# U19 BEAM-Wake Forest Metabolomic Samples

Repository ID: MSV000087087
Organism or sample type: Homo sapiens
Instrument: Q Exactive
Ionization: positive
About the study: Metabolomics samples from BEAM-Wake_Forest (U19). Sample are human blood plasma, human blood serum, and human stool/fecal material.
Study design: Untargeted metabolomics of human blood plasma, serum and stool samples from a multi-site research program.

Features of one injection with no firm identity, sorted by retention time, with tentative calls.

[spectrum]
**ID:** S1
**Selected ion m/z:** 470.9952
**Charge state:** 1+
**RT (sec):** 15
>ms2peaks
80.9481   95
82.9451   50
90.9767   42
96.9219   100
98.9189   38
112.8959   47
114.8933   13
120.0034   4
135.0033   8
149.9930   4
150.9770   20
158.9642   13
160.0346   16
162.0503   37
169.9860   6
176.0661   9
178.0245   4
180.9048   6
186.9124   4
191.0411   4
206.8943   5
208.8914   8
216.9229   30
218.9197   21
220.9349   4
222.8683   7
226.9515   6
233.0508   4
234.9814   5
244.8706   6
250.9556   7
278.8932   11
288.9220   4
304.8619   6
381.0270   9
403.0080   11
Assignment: Reads as inorganic or metal-containing ion.

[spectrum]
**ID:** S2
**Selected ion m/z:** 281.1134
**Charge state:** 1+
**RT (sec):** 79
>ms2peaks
57.0704   10 "C4H9+"
59.9770   4
66.8863   6
70.0290   37 "C3H4NO+"
74.0240   9 "C2H4NO2+"
81.0701   7 "C6H9+"
83.0857   9 "C6H11+"
120.0810   100 "C8H10N+"
121.0845   7
147.8658   6
165.0081   6
166.0865   53 "C9H12NO2+"
167.0105   6
178.1781   7
218.0813   6 "C12H12NO3+ (loss of CH5NO2)"
235.1078   39 "C12H15N2O3+ (loss of CH2O2)"
271.9124   7
281.1136   17 "precursor"
Assignment: Tentatively beta-aspartyl-phenylalanine, NC(CC(=O)NC(Cc1ccccc1)C(=O)O)C(=O)O (C13H16N2O5, [M+H]+).
Possible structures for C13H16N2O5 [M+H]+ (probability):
- beta-aspartyl-phenylalanine, NC(CC(=O)NC(Cc1ccccc1)C(=O)O)C(=O)O, p=60%
- Asp-Phe, NC(CC(=O)O)C(=O)NC(Cc1ccccc1)C(=O)O, p=5%
- not listed, p=35%

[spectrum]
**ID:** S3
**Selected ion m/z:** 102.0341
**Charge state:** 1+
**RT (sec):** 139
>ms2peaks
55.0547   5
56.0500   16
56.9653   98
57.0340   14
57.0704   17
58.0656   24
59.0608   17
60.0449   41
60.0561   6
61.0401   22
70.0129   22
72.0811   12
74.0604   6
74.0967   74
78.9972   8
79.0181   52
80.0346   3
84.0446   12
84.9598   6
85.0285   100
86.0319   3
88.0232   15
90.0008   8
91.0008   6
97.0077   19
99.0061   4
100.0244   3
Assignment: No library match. Formula: undetermined.

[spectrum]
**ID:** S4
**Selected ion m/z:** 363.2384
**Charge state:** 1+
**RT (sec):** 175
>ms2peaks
65.0106   4
71.0438   4
81.0701   4
85.0959   4
90.9768   10
93.0700   4
95.0489   5 "C6H7O+"
95.0856   5 "C7H11+"
103.0392   4
108.8596   4
109.0651   9 "C7H9O+"
121.1092   4
123.0808   12 "C8H11O+"
125.0963   5 "C8H13O+"
135.1175   4
141.0189   4 "C6H5O4+"
149.0959   5 "C10H13O+"
151.0760   4 "C9H11O2+"
153.1278   5 "C10H17O+"
155.9833   4
158.9639   6
159.1170   100 "C12H15+"
160.1203   10
165.1282   4
214.0947   4
217.1595   5 "C15H21O+"
218.9065   4
223.1340   4
237.1129   4
237.1495   4
244.1364   5
291.1956   35 "C18H27O3+ (loss of H8O4)"
292.1983   6
302.0206   5
306.2163   5
356.1957   4
Assignment: C18H35O7+; most likely C18H34O7 as [M+H]+. No structure assigned. A better scan would help confirm this.

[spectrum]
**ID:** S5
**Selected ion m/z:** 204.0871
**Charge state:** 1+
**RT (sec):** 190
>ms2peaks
55.9349   7
56.0500   5 "C3H6N+"
60.0449   80 "C2H6NO+"
72.0447   12 "C3H6NO+"
84.0444   5 "C4H6NO+"
85.0285   8 "C4H5O2+"
88.9686   9
90.9479   6
90.9767   6
91.8884   6
93.8918   4
102.0551   16 "C4H8NO2+"
109.0651   20 "C7H9O+ (loss of CH5NO4)"
117.8495   4
123.0807   8
126.0557   6 "C6H8NO2+ (loss of C2H6O3)"
127.0757   7 "C7H11O2+ (loss of CH3NO3)"
128.9511   25
130.0502   100 "C5H8NO3+ (loss of C3H6O2)"
131.0533   6
135.9459   8
135.9706   5
138.0554   5 "C7H8NO2+ (loss of CH6O3)"
139.9827   6
145.0497   6 "C6H9O4+ (loss of C2H5NO)"
146.0603   13
146.9617   11
158.0603   17
159.0766   7
163.9402   20
169.0861   15
176.9720   30
181.9514   8
188.0711   21
189.9223   4
204.0872   7 "precursor"
Assignment: Best ion formula, uncertain: C8H14NO5+. The call may need more than this one scan.

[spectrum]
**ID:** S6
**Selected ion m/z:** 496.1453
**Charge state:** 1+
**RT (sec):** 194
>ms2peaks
50.0471   2
84.0810   4
85.0287   4 "C4H5O2+"
111.1136   3
113.0234   3
149.1680   3
153.0183   27 "C7H5O4+"
169.8182   3
171.0286   3
177.0550   33 "C10H9O3+"
179.0345   6 "C9H7O4+"
192.8897   3
257.1901   6
303.0865   100 "C16H15O6+"
304.0898   17
320.1314   4
322.2012   8
326.8505   3
327.0872   3
337.1212   3
398.3697   3
Assignment: Tentatively Hesperetin 7-O-glucuronide, COc1ccc(C2CC(=O)c3c(O)cc(OC4OC(C(=O)O)C(O)C(O)C4O)cc3O2)cc1O or a related isomer (C22H22O12, [M+NH4]+). Class: Flavonoids.
Possible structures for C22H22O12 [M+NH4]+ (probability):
- Hesperetin 7-O-glucuronide, COc1ccc(C2CC(=O)c3c(O)cc(OC4OC(C(=O)O)C(O)C(O)C4O)cc3O2)cc1O, p=28%
- Hesperetin 3'-O-glucuronide, COc1ccc(C2CC(=O)c3c(O)cc(O)cc3O2)cc1OC1OC(C(=O)O)C(O)C(O)C1O, p=11%
- not listed, p=61%

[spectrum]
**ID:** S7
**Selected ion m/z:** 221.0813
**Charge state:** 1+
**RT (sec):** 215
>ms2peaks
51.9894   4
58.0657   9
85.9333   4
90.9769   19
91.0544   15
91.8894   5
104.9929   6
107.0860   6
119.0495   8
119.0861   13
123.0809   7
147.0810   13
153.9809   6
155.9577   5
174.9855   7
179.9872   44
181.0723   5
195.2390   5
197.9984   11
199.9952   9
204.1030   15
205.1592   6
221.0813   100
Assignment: Ion formula C12H13O4+; adduct and structure open. A better scan would help confirm this.

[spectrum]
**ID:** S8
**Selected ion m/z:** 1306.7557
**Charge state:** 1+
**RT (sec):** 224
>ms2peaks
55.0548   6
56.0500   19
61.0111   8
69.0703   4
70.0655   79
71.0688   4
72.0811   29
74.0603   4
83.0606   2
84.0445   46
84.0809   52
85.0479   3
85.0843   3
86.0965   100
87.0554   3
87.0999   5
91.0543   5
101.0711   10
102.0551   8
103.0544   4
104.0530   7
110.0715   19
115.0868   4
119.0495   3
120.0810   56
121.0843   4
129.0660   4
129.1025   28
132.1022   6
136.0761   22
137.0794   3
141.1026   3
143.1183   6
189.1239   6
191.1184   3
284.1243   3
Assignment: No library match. Formula: undetermined. Fragments with one fitting formula: 143.1183 C7H15N2O+, 136.0761 C8H10NO+, 132.1022 C6H14NO2+, 129.1025 C6H13N2O+, 120.0810 C8H10N+, 110.0715 C5H8N3+, 102.0551 C4H8NO2+, 101.0711 C4H9N2O+, 91.0543 C7H7+, 86.0965 C5H12N+, 84.0809 C5H10N+, 84.0445 C4H6NO+, 72.0811 C4H10N+, 70.0655 C4H8N+, 56.0500 C3H6N+, 55.0548 C4H7+. Often a marker: 136.0761 (tyrosine immonium), 120.0810 (phenylalanine immonium), 110.0715 (histidine immonium); isomers are possible.

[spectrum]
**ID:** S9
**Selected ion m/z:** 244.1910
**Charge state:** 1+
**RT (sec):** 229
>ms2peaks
55.0184   4
55.0547   6 "C4H7+"
57.0704   7 "C4H9+"
58.9955   7
67.0546   15 "C5H7+"
69.0703   15 "C5H9+"
76.0218   7
81.0701   31 "C6H9+"
83.0857   17 "C6H11+"
86.9901   6
87.0265   19
93.0701   4
95.0856   9 "C7H11+"
97.1013   8 "C7H13+"
101.0421   7
105.0007   5
107.0857   6 "C8H11+"
109.1016   4
116.0532   6
121.1014   7 "C9H13+"
123.1172   8 "C9H15+"
125.0965   3
142.1594   40 "C9H20N+"
157.1049   4
163.1483   15 "C12H19+ (loss of CH7NO3)"
173.1331   5 "C13H17+ (loss of H9NO3)"
180.1751   32 "C12H22N+ (loss of CH2O2 + H2O)"
181.1591   6 "C12H21O+ (loss of CH5NO2)"
181.1786   4
198.1859   5 "C12H24NO+ (loss of CH2O2)"
200.1475   21
208.1700   15 "C13H22NO+ (loss of 2 H2O)"
226.1804   100 "C13H24NO2+ (loss of H2O)"
226.2167   5
227.1839   15
229.1260   57
Assignment: Tentatively N-Undecanoylglycine, CCCCCCCCCCC(=O)NCC(=O)O or a related isomer (C13H25NO3, [M+H]+).
Possible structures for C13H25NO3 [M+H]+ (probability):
- N-Undecanoylglycine, CCCCCCCCCCC(=O)NCC(=O)O, p=47%
- not listed, p=53%

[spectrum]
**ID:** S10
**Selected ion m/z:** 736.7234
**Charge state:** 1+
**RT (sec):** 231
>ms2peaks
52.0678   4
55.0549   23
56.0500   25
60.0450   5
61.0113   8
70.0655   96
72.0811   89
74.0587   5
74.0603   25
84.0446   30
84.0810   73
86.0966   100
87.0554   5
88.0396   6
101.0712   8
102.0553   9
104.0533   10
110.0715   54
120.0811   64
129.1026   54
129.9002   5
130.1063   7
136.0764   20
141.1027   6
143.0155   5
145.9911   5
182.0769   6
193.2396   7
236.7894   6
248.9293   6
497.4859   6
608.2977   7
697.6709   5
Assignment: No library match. Formula: undetermined. Fragments with one fitting formula: 141.1027 C7H13N2O+, 136.0764 C8H10NO+, 129.1026 C6H13N2O+, 120.0811 C8H10N+, 110.0715 C5H8N3+, 102.0553 C4H8NO2+, 101.0712 C4H9N2O+, 88.0396 C3H6NO2+, 87.0554 C3H7N2O+, 86.0966 C5H12N+, 84.0810 C5H10N+, 84.0446 C4H6NO+, 74.0603 C3H8NO+, 72.0811 C4H10N+, 70.0655 C4H8N+, 60.0450 C2H6NO+, 56.0500 C3H6N+. Often a marker: 136.0764 (tyrosine immonium), 120.0811 (phenylalanine immonium), 110.0715 (histidine immonium); isomers are possible.

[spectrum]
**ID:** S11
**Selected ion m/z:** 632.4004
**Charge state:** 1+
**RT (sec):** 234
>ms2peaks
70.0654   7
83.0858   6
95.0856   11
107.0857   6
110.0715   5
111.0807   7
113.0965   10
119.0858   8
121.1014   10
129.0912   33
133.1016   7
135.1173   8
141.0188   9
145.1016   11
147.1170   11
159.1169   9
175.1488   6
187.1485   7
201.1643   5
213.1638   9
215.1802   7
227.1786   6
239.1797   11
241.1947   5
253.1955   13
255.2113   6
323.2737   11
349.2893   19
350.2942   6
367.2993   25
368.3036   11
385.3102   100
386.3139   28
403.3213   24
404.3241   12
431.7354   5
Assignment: C32H58NO11+; most likely C32H54O11 as [M+NH4]+. No structure assigned.

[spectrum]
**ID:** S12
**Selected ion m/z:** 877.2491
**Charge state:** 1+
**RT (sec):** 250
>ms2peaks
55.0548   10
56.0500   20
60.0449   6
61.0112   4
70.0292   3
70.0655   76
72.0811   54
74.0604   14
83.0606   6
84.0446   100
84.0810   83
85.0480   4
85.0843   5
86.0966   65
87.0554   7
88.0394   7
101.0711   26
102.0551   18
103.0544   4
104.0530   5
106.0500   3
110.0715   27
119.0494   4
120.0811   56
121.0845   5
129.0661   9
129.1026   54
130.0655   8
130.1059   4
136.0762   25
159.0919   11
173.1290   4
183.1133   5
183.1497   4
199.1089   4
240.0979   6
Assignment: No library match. Formula: undetermined. Fragments with one fitting formula: 159.0919 C10H11N2+, 136.0762 C8H10NO+, 130.0655 C9H8N+, 129.1026 C6H13N2O+, 129.0661 C5H9N2O2+, 120.0811 C8H10N+, 110.0715 C5H8N3+, 102.0551 C4H8NO2+, 101.0711 C4H9N2O+, 88.0394 C3H6NO2+, 87.0554 C3H7N2O+, 86.0966 C5H12N+, 84.0810 C5H10N+, 84.0446 C4H6NO+, 83.0606 C4H7N2+, 74.0604 C3H8NO+, 72.0811 C4H10N+, 70.0655 C4H8N+, 60.0449 C2H6NO+, 56.0500 C3H6N+, 55.0548 C4H7+. Often a marker: 136.0762 (tyrosine immonium), 120.0811 (phenylalanine immonium), 110.0715 (histidine immonium); isomers are possible.

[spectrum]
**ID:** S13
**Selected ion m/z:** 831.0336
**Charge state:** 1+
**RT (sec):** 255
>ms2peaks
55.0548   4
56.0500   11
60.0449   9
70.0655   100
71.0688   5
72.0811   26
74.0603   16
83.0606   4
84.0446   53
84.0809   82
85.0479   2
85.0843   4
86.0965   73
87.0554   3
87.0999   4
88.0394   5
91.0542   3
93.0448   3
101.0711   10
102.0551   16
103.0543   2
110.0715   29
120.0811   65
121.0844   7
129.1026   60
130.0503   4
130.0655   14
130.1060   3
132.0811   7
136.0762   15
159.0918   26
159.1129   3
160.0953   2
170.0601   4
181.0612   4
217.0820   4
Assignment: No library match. Formula: undetermined. Fragments with one fitting formula: 159.0918 C10H11N2+, 136.0762 C8H10NO+, 132.0811 C9H10N+, 130.0655 C9H8N+, 129.1026 C6H13N2O+, 120.0811 C8H10N+, 110.0715 C5H8N3+, 102.0551 C4H8NO2+, 101.0711 C4H9N2O+, 86.0965 C5H12N+, 84.0809 C5H10N+, 84.0446 C4H6NO+, 74.0603 C3H8NO+, 72.0811 C4H10N+, 70.0655 C4H8N+, 60.0449 C2H6NO+, 56.0500 C3H6N+. Often a marker: 159.0918 (tryptophan immonium), 120.0811 (phenylalanine immonium), 110.0715 (histidine immonium); isomers are possible.

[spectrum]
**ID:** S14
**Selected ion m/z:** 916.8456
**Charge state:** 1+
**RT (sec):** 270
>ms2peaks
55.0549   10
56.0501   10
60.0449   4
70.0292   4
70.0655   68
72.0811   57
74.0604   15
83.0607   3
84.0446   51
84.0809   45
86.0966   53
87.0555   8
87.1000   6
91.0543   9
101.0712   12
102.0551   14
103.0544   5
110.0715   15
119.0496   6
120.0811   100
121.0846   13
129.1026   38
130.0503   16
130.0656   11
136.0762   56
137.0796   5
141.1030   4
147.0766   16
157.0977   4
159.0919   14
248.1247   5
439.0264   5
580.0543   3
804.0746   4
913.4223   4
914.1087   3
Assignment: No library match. Formula: undetermined. Fragments with one fitting formula: 159.0919 C10H11N2+, 147.0766 C5H11N2O3+, 136.0762 C8H10NO+, 130.0656 C9H8N+, 130.0503 C5H8NO3+, 129.1026 C6H13N2O+, 120.0811 C8H10N+, 110.0715 C5H8N3+, 103.0544 C8H7+, 102.0551 C4H8NO2+, 101.0712 C4H9N2O+, 91.0543 C7H7+, 87.0555 C3H7N2O+, 86.0966 C5H12N+, 84.0809 C5H10N+, 84.0446 C4H6NO+, 74.0604 C3H8NO+, 72.0811 C4H10N+, 70.0655 C4H8N+. Often a marker: 136.0762 (tyrosine immonium), 120.0811 (phenylalanine immonium), 86.0966 (leucine or isoleucine immonium); isomers are possible.

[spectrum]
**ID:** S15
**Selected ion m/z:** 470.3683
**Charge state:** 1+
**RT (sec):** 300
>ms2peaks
51.9349   6
57.0704   13 "C4H9+"
69.0703   8 "C5H9+"
71.0859   33 "C5H11+"
84.0808   11
85.1014   24 "C6H13+"
89.0598   100 "C4H9O2+"
102.9174   8
123.1170   9 "C9H15+"
130.0865   15
133.0864   46 "C6H13O3+"
162.9176   7
164.9208   11
177.1126   19 "C8H17O4+"
204.2238   8
Assignment: Tentatively CCCCCCCCCOCCOCCOCCOCCOCCOCCOCCO or a related isomer (C23H48O8, [M+NH4]+).
Possible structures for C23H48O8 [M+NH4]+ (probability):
- CCCCCCCCCOCCOCCOCCOCCOCCOCCOCCO, p=41%
- CCC(C)CCCCCOCCOCCOCCOCCOCCOCCOCCO (in silico), p=3%
- CC(C)CCCCCCOCCOCCOCCOCCOCCOCCOCCO (in silico), p=3%
- not listed, p=53%

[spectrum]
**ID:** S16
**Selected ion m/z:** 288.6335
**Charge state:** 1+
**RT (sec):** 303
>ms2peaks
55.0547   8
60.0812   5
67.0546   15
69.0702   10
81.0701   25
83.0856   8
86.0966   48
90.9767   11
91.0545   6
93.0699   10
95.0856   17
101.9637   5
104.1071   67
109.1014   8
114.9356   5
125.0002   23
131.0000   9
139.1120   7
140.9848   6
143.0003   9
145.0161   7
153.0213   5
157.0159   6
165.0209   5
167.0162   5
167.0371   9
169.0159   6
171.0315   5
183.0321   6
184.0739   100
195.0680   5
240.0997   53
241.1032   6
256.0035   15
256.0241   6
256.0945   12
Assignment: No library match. Formula: undetermined. Fragments with one fitting formula: 86.0966 C5H12N+, 83.0856 C6H11+, 81.0701 C6H9+, 69.0702 C5H9+, 67.0546 C5H7+, 60.0812 C3H10N+, 55.0547 C4H7+.
